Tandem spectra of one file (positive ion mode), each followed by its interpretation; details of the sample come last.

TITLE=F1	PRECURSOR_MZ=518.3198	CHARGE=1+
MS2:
459.247 (1.000)(C21H41NaO7P+ (loss of C3H9N)) 146.982 (0.955)(C2H5NaO4P+) 313.273 (0.683)(C19H37O3+)
518.321 (0.223)(C24H50NNaO7P+ precursor) 335.255 (0.032) 104.107 (0.025)
END
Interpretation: Tentatively the lipid LPC 16:0 (C24H50NO7P, [M+Na]+). tR 7.1 min.

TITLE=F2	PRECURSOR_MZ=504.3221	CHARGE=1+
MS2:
375.171 (1.000)(C21H28O4P+) 431.233 (0.696)(C25H36O4P+ (loss of C4H11N)) 487.296 (0.204)(C29H44O4P+ (loss of NH3))
319.108 (0.066)(C17H20O4P+)
END
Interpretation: Tentative composition C29H47NO4P+. tR 5.6 min.
Candidates for C29H43O4P [M+NH4]+, with the chance of each: 47% CC(C)(C)c1cc2c(c(C(C)(C)C)c1)OP(=O)(O)Oc1c(cc(C(C)(C)C)cc1C(C)(C)C)C2 | 53% other

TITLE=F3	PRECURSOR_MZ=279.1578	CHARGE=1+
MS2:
149.023 (1.000)(C8H5O3+) 95.085 (0.091)(C7H11+) 109.101 (0.067)(C8H13+)
137.132 (0.057)(C10H17+) 123.116 (0.056)(C9H15+) 261.220 (0.036)
220.970 (0.029) 173.133 (0.025) 151.149 (0.024)
END
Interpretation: Tentatively Dibutyl phthalate, CCCCOC(=O)c1ccccc1C(=O)OCCCC or a related isomer (C16H22O4, [M+H]+). Class: Benzene and substituted derivatives. tR 5.9 min.
Candidates for C16H22O4 [M+H]+, with the chance of each: 51% Dibutyl phthalate, CCCCOC(=O)c1ccccc1C(=O)OCCCC | 7% Diisobutyl phthalate, CC(C)COC(=O)c1ccccc1C(=O)OCC(C)C | 5% MEHP, CCCCC(CC)COC(=O)c1ccccc1C(=O)O | 37% other

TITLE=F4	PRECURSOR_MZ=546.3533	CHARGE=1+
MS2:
184.073 (1.000)(C5H15NO4P+) 104.107 (0.361)(C5H14NO+) 546.354 (0.171)(C28H53NO7P+ precursor)
528.344 (0.079)(C28H51NO6P+ (loss of H2O)) 146.982 (0.037) 258.109 (0.021)
END
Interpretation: Probably LPC 20:3, C28H52NO7P, as [M+H]+. tR 7.3 min.

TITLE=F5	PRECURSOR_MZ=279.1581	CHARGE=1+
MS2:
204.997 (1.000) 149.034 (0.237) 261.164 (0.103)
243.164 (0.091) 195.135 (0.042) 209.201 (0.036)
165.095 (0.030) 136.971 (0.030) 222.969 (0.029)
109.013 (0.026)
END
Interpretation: Ion formula C16H23O4+; adduct and structure open. This scan alone may not settle the call. Much of the strong signal is not assigned to this ion. tR 6.2 min.

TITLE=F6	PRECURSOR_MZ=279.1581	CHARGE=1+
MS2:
149.023 (1.000)(C8H5O3+) 95.085 (0.188)(C7H11+) 109.101 (0.131)(C8H13+)
123.117 (0.113)(C9H15+) 137.132 (0.098)(C10H17+) 173.132 (0.064)(C13H17+)
209.154 (0.058)(C13H21O2+ (loss of C3H2O2)) 151.148 (0.057)(C11H19+) 261.221 (0.054)
195.138 (0.045)(C12H19O2+ (loss of C4H4O2))
END
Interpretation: Ion C16H23O4+, likely [M+H]+ of C16H22O4; structure open. Class: Benzene and substituted derivatives. tR 6.2 min.
Candidates for C16H22O4 [M+H]+, with the chance of each: 30% Dibutyl phthalate, CCCCOC(=O)c1ccccc1C(=O)OCCCC | 7% Diisobutyl phthalate, CC(C)COC(=O)c1ccccc1C(=O)OCC(C)C | 5% MEHP, CCCCC(CC)COC(=O)c1ccccc1C(=O)O | 58% other

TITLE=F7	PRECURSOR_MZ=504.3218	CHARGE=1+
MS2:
375.171 (1.000)(C21H28O4P+) 431.234 (0.683)(C25H36O4P+ (loss of C4H11N)) 487.297 (0.221)(C29H44O4P+ (loss of NH3))
319.108 (0.072)(C17H20O4P+)
END
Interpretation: Tentative composition C29H47NO4P+. tR 6.0 min.
Candidates for C29H43O4P [M+NH4]+, with the chance of each: 47% CC(C)(C)c1cc2c(c(C(C)(C)C)c1)OP(=O)(O)Oc1c(cc(C(C)(C)C)cc1C(C)(C)C)C2 | 53% other

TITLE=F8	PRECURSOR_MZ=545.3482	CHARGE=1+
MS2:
184.073 (1.000)(C5H15NO4P+) 185.077 (0.198) 509.432 (0.077)
104.107 (0.058)(C5H14NO+) 479.651 (0.030) 527.403 (0.029)
101.935 (0.028) 255.781 (0.026) 232.037 (0.026)
258.105 (0.026)
END
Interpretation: Tentative composition C31H50N2O4P+. Another ion of the same compound would help confirm this. tR 6.2 min.

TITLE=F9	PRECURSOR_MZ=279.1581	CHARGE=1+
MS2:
149.023 (1.000)(C8H5O3+) 95.085 (0.117)(C7H11+) 109.101 (0.070)(C8H13+)
137.132 (0.047)(C10H17+) 123.116 (0.042)(C9H15+) 261.220 (0.037)
173.133 (0.027) 151.148 (0.026) 121.102 (0.024)
195.138 (0.022)
END
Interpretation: Tentatively Dibutyl phthalate, CCCCOC(=O)c1ccccc1C(=O)OCCCC or a related isomer (C16H22O4, [M+H]+). tR 5.7 min.
Candidates for C16H22O4 [M+H]+, with the chance of each: 50% Dibutyl phthalate, CCCCOC(=O)c1ccccc1C(=O)OCCCC | 7% Diisobutyl phthalate, CC(C)COC(=O)c1ccccc1C(=O)OCC(C)C | 5% MEHP, CCCCC(CC)COC(=O)c1ccccc1C(=O)O | 38% other

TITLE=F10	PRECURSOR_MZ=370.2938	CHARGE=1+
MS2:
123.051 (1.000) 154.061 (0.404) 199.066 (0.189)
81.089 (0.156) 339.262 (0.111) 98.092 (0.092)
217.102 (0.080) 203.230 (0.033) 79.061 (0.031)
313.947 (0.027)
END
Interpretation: Tentative composition C21H40NO4+. This scan alone may not settle the call. tR 5.6 min.

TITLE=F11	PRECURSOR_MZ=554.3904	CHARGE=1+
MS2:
255.231 (1.000)(C16H31O2+) 413.303 (0.738)(C20H46O6P+) 104.107 (0.594)(C5H14NO+)
184.073 (0.325)(C5H15NO4P+) 240.097 (0.249)(C10H14N3O4+) 161.964 (0.142)
448.506 (0.135) 121.008 (0.134) 114.039 (0.132)
91.012 (0.130)
END
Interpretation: Tentative composition C26H57N3O7P+. This scan alone may not settle the call. tR 7.3 min.

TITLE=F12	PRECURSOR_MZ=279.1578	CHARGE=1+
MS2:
149.023 (1.000)(C8H5O3+) 95.085 (0.169)(C7H11+) 109.101 (0.113)(C8H13+)
137.132 (0.100)(C10H17+) 123.117 (0.099)(C9H15+) 261.220 (0.052)
119.085 (0.049)(C9H11+) 195.136 (0.045) 151.148 (0.037)
135.115 (0.031)
END
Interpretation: Ion C16H23O4+, likely [M+H]+ of C16H22O4; structure open. Class: Benzene and substituted derivatives. tR 6.1 min.
Candidates for C16H22O4 [M+H]+, with the chance of each: 30% Dibutyl phthalate, CCCCOC(=O)c1ccccc1C(=O)OCCCC | 10% Diisobutyl phthalate, CC(C)COC(=O)c1ccccc1C(=O)OCC(C)C | 4% MEHP, CCCCC(CC)COC(=O)c1ccccc1C(=O)O | 56% other

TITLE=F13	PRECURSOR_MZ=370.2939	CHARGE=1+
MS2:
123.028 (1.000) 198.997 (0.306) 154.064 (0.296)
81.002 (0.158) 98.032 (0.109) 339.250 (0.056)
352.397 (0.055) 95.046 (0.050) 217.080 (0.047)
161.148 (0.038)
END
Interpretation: Tentative composition C21H40NO4+. This scan alone may not settle the call. Much of the strong signal is not assigned to this ion. tR 6.7 min.

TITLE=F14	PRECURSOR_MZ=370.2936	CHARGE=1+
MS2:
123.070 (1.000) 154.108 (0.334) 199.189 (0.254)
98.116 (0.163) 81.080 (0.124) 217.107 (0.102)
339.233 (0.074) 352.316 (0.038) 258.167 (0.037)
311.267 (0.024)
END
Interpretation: Tentative composition C21H40NO4+. This scan alone may not settle the call. Much of the strong signal is not assigned to this ion. tR 6.5 min.

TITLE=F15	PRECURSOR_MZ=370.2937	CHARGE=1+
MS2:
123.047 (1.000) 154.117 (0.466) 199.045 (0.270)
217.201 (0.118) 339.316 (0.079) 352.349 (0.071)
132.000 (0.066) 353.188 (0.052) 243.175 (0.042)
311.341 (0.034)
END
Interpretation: Tentative composition C21H40NO4+. Much of the strong signal is not assigned to this ion. tR 7.2 min.

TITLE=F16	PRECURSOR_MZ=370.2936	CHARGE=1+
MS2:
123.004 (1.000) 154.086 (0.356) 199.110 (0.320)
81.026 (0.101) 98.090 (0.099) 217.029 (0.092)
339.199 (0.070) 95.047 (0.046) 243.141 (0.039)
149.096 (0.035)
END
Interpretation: Tentative composition C21H40NO4+. tR 5.9 min.

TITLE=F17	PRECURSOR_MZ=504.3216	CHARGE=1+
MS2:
375.171 (1.000)(C21H28O4P+) 431.233 (0.737)(C25H36O4P+ (loss of C4H11N)) 487.296 (0.217)(C29H44O4P+ (loss of NH3))
319.109 (0.069)(C17H20O4P+)
END
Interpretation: Tentative composition C29H47NO4P+. tR 5.8 min.
Candidates for C29H43O4P [M+NH4]+, with the chance of each: 47% CC(C)(C)c1cc2c(c(C(C)(C)C)c1)OP(=O)(O)Oc1c(cc(C(C)(C)C)cc1C(C)(C)C)C2 | 53% other

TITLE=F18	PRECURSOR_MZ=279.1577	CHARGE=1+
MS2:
149.023 (1.000)(C8H5O3+) 95.085 (0.174)(C7H11+) 123.117 (0.107)(C9H15+)
109.101 (0.100)(C8H13+) 137.132 (0.088)(C10H17+) 261.220 (0.063)
151.148 (0.051)(C11H19+) 121.101 (0.045)(C9H13+) 195.138 (0.038)
187.147 (0.037)
END
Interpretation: Ion C16H23O4+, likely [M+H]+ of C16H22O4; structure open. Class: Benzene and substituted derivatives. tR 7.2 min.
Candidates for C16H22O4 [M+H]+, with the chance of each: 30% Dibutyl phthalate, CCCCOC(=O)c1ccccc1C(=O)OCCCC | 7% Diisobutyl phthalate, CC(C)COC(=O)c1ccccc1C(=O)OCC(C)C | 5% MEHP, CCCCC(CC)COC(=O)c1ccccc1C(=O)O | 58% other

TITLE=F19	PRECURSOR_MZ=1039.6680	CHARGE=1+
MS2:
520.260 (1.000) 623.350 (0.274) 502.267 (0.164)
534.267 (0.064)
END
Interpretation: Tentative composition C52H101N2O14P2+. This scan alone may not settle the call. Much of the strong signal is not assigned to this ion. tR 6.8 min.

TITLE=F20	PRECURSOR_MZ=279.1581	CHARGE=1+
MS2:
149.023 (1.000)(C8H5O3+) 95.085 (0.109)(C7H11+) 137.132 (0.078)(C10H17+)
123.117 (0.076)(C9H15+) 109.101 (0.075)(C8H13+) 240.099 (0.046)
261.221 (0.041) 151.148 (0.039) 195.137 (0.035)
173.132 (0.033)
END
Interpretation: Ion C16H23O4+, likely [M+H]+ of C16H22O4; structure open. Class: Benzene and substituted derivatives. tR 6.9 min.
Candidates for C16H22O4 [M+H]+, with the chance of each: 30% Dibutyl phthalate, CCCCOC(=O)c1ccccc1C(=O)OCCCC | 10% Diisobutyl phthalate, CC(C)COC(=O)c1ccccc1C(=O)OCC(C)C | 4% MEHP, CCCCC(CC)COC(=O)c1ccccc1C(=O)O | 56% other

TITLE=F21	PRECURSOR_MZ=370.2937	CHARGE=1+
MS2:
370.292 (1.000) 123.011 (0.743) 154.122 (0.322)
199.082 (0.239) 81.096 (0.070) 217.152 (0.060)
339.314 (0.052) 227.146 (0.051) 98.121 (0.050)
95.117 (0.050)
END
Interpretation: Tentative composition C21H40NO4+. This scan alone may not settle the call. tR 7.0 min.

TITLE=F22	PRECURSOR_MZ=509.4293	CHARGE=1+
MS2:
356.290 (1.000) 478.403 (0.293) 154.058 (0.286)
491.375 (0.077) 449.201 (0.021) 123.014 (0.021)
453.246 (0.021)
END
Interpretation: Candidate ion formulas, none certain: C30H57N2O4+ 0.08. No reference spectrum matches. tR 6.3 min.

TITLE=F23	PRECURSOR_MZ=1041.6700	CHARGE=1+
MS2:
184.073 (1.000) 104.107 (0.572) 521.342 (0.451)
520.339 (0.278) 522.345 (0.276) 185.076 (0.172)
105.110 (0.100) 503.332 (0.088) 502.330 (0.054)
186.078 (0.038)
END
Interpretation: Tentative composition C52H101N2O14P2+. The selected precursor is its M+2 isotope peak. tR 6.8 min.

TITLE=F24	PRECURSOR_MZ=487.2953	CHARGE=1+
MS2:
375.171 (1.000)(C21H28O4P+) 319.109 (0.178)(C17H20O4P+) 431.234 (0.164)(C25H36O4P+ (loss of C4H8))
END
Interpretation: Tentatively CC(C)(C)c1cc2c(c(C(C)(C)C)c1)OP(=O)(O)Oc1c(cc(C(C)(C)C)cc1C(C)(C)C)C2 (C29H43O4P, [M+H]+). Class: Organic phosphoric acids and derivatives. tR 6.0 min.
Candidates for C29H43O4P [M+H]+, with the chance of each: 53% CC(C)(C)c1cc2c(c(C(C)(C)C)c1)OP(=O)(O)Oc1c(cc(C(C)(C)C)cc1C(C)(C)C)C2 | 4% CC(C)(C)c1ccc2c(C(C)(C)C)c1Cc1c(C(C)(C)C)ccc(c1C(C)(C)C)OP(=O)(O)O2 | 4% COP1(=O)Oc2c(cc(C(C)(C)C)cc2C(C)(C)C)-c2cc(C(C)(C)C)cc(C(C)(C)C)c2O1 | 4% CC(C)(C)c1cc2c(c(C(C)(C)C)c1)Cc1c(cc(C(C)(C)C)cc1C(C)(C)C)OP(=O)(O)O2 | 35% other

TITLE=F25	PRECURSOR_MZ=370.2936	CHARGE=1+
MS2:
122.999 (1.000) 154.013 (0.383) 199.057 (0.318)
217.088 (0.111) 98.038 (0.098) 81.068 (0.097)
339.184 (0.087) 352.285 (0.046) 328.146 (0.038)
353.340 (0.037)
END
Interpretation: Tentative composition C21H40NO4+. Much of the strong signal is not assigned to this ion. tR 6.3 min.

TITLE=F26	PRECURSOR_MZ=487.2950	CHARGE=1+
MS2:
375.171 (1.000)(C21H28O4P+) 319.109 (0.168)(C17H20O4P+) 431.234 (0.158)(C25H36O4P+ (loss of C4H8))
END
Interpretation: Tentatively CC(C)(C)c1cc2c(c(C(C)(C)C)c1)OP(=O)(O)Oc1c(cc(C(C)(C)C)cc1C(C)(C)C)C2 (C29H43O4P, [M+H]+). Class: Organic phosphoric acids and derivatives. tR 5.8 min.
Candidates for C29H43O4P [M+H]+, with the chance of each: 54% CC(C)(C)c1cc2c(c(C(C)(C)C)c1)OP(=O)(O)Oc1c(cc(C(C)(C)C)cc1C(C)(C)C)C2 | 4% CC(C)(C)c1ccc2c(C(C)(C)C)c1Cc1c(C(C)(C)C)ccc(c1C(C)(C)C)OP(=O)(O)O2 | 4% COP1(=O)Oc2c(cc(C(C)(C)C)cc2C(C)(C)C)-c2cc(C(C)(C)C)cc(C(C)(C)C)c2O1 | 4% CC(C)(C)c1cc2c(c(C(C)(C)C)c1)Cc1c(cc(C(C)(C)C)cc1C(C)(C)C)OP(=O)(O)O2 | 34% other

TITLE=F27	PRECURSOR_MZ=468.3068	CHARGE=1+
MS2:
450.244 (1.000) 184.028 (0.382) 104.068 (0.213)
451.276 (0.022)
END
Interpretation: Tentative composition C22H47NO7P+. This scan alone may not settle the call. Much of the strong signal is not assigned to this ion. tR 6.1 min.

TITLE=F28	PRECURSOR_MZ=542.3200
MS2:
483.248 (1.000)(C23H41NaO7P+ (loss of C3H9N)) 104.107 (0.398)(C5H14NO+) 542.321 (0.232)(C26H50NNaO7P+ precursor)
146.982 (0.059)(C2H5NaO4P+) 337.273 (0.024)
END
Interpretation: Ion C26H50NNaO7P+, likely [M+Na]+ of C26H50NO7P; structure open. Class: Glycerophospholipids. tR 6.7 min.

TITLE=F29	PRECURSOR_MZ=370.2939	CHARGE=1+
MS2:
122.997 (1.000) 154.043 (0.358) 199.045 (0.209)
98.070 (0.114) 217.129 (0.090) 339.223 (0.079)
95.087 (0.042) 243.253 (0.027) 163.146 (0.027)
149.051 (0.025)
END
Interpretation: Tentative composition C21H40NO4+. This scan alone may not settle the call. tR 6.2 min.

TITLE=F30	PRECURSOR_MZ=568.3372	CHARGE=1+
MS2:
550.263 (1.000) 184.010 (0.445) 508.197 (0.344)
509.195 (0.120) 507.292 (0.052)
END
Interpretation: Ion formula C30H51NO7P+; adduct and structure open. This scan alone may not settle the call. Much of the strong signal is not assigned to this ion. tR 6.4 min.

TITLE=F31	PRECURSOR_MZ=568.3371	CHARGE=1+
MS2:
184.073 (1.000)(C5H15NO4P+) 104.107 (0.467)(C5H14NO+) 568.338 (0.136)(C30H51NO7P+ precursor)
509.253 (0.089) 550.328 (0.084)(C30H49NO6P+ (loss of H2O)) 508.250 (0.076)
146.982 (0.025)
END
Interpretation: Tentatively the lipid LPC 22:6 (C30H50NO7P, [M+H]+). tR 6.6 min.

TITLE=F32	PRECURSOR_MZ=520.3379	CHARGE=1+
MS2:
184.073 (1.000)(C5H15NO4P+) 104.107 (0.313)(C5H14NO+) 520.337 (0.179)(C26H51NO7P+ precursor)
146.982 (0.110) 461.254 (0.078) 502.328 (0.075)(C26H49NO6P+ (loss of H2O))
460.251 (0.054) 315.279 (0.039) 314.277 (0.039)
337.273 (0.022)
END
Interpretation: Tentatively the lipid LPC 18:2 (C26H50NO7P, [M+H]+). tR 7.1 min.

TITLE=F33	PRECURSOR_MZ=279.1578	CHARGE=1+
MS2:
149.023 (1.000)(C8H5O3+) 95.085 (0.101)(C7H11+) 240.099 (0.096)
184.073 (0.073) 109.101 (0.050)(C8H13+) 104.106 (0.042)
123.117 (0.039) 137.133 (0.037) 261.221 (0.030)
121.101 (0.024)
END
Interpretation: Ion C16H23O4+, likely [M+H]+ of C16H22O4; structure open. tR 6.5 min.
Candidates for C16H22O4 [M+H]+, with the chance of each: 30% Dibutyl phthalate, CCCCOC(=O)c1ccccc1C(=O)OCCCC | 7% Diisobutyl phthalate, CC(C)COC(=O)c1ccccc1C(=O)OCC(C)C | 5% MEHP, CCCCC(CC)COC(=O)c1ccccc1C(=O)O | 58% other

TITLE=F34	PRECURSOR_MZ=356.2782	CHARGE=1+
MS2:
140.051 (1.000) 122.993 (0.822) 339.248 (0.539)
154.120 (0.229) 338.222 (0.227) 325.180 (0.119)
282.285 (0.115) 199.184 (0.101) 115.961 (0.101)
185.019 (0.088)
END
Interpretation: Tentative composition C20H38NO4+. This scan alone may not settle the call. tR 6.1 min.

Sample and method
Source: Homo sapiens
Instrument: LTQ Velos ETD
Method: LC-MS/MS lipidomics, positive mode
Material: blood plasma
Clinical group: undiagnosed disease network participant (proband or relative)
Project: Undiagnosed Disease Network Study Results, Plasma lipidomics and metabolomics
Keywords: metabolomics, lipidomics, rare disease, undiagnosed diseases, plasma
MassIVE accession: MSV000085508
